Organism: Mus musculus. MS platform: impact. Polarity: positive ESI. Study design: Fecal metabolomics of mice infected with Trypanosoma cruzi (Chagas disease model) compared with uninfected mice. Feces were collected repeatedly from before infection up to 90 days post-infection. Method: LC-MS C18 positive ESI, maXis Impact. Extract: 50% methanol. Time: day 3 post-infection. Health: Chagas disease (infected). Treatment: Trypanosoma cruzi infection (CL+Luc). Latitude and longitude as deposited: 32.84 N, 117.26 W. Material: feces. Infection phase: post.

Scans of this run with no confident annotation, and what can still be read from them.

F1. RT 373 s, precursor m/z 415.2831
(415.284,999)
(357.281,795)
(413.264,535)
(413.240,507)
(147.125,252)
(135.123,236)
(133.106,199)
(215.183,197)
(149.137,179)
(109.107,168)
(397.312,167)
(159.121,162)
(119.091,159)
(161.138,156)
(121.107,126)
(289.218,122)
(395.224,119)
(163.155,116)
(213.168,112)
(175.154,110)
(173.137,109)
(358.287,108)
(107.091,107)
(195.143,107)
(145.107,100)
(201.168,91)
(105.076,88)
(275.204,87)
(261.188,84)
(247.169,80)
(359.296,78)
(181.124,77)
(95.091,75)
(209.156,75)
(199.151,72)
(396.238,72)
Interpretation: Ion formula C24H40NaO4+; adduct and structure open. This scan alone may not settle the call. Much of the strong signal is not assigned to this ion.

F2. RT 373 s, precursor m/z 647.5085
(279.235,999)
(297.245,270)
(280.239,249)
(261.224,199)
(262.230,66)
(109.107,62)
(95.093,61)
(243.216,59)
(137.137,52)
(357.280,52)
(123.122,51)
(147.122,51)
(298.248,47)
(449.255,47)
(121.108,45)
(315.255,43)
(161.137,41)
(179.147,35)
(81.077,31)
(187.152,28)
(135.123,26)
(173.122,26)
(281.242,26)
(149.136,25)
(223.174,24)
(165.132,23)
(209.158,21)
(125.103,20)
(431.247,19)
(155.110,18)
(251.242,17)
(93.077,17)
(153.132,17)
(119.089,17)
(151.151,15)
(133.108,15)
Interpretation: Best ion formula, uncertain: C36H71O9+. Estimated probability 0.57.

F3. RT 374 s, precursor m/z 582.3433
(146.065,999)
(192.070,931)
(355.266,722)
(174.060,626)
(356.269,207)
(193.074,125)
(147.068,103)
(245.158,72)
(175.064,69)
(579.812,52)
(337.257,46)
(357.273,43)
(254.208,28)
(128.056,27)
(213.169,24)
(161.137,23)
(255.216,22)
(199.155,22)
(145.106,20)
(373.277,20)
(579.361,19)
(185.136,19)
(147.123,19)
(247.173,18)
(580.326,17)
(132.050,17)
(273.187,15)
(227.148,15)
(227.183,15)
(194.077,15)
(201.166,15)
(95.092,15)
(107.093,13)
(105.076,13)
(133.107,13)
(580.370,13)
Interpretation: Ion formula C34H48NO7+; adduct and structure open. This scan alone may not settle the call.

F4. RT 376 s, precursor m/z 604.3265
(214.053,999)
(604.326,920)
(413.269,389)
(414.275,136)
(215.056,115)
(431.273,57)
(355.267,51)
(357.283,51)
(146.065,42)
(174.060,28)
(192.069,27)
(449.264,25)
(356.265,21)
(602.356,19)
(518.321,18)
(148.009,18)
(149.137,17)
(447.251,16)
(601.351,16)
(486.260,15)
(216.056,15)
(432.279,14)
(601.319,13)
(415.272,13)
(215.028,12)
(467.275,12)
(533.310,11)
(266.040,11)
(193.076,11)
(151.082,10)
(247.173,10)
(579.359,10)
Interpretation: Best ion formula, uncertain: C34H47NNaO7+. Estimated probability 0.64.
Candidates for C34H47NO7 [M+Na]+, with the chance of each: CC(CCC(=O)O)C1CCC2C3C(O)CC4CC(OC(=O)CC5C(=O)Nc6ccccc65)CCC4(C)C3CC(O)C12C (in silico): 23% | something else: 77%

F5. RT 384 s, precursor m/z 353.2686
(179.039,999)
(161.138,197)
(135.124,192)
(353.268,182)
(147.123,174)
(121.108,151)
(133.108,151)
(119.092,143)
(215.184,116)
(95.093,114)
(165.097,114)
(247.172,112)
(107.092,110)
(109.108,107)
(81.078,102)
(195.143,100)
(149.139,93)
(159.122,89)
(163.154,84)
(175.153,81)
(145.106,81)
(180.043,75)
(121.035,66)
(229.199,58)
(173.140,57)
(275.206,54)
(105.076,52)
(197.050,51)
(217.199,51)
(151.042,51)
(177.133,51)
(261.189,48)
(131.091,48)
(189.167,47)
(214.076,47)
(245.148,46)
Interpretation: Best ion formula, uncertain: C21H37O4+. This scan alone may not settle the call. Much of the strong signal is not assigned to this ion.

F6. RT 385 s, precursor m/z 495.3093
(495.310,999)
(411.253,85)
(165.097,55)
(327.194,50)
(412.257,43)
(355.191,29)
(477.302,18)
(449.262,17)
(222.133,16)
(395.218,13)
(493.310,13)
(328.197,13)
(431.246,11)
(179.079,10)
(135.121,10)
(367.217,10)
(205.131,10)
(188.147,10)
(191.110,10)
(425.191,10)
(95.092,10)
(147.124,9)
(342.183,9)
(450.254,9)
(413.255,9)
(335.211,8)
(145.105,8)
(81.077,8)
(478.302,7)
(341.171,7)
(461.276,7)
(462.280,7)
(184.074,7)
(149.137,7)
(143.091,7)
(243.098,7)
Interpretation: Losses from the precursor: H2O to 477.302, C2H7N to 450.254. By mass alone: 147.124 C5H15N4O+.

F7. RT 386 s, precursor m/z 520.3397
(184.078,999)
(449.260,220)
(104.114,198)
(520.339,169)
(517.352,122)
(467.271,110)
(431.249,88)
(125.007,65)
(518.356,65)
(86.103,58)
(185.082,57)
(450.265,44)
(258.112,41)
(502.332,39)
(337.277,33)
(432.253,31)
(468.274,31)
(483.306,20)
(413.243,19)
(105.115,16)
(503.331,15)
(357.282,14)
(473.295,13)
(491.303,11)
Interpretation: Ion C26H51NO7P+, likely [M+H]+ of C26H50NO7P; structure open. This scan alone may not settle the call. Estimated probability 0.79.

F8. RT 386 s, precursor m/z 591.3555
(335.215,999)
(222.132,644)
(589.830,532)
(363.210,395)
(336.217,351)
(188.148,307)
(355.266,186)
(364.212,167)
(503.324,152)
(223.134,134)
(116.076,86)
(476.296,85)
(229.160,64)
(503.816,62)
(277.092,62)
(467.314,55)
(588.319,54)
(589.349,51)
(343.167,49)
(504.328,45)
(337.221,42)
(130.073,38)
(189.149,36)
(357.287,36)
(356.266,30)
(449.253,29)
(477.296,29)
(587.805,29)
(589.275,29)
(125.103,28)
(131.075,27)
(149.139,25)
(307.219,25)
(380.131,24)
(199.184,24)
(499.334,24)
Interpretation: Best ion formula, uncertain: C34H47N4O5+. Estimated probability 0.63.
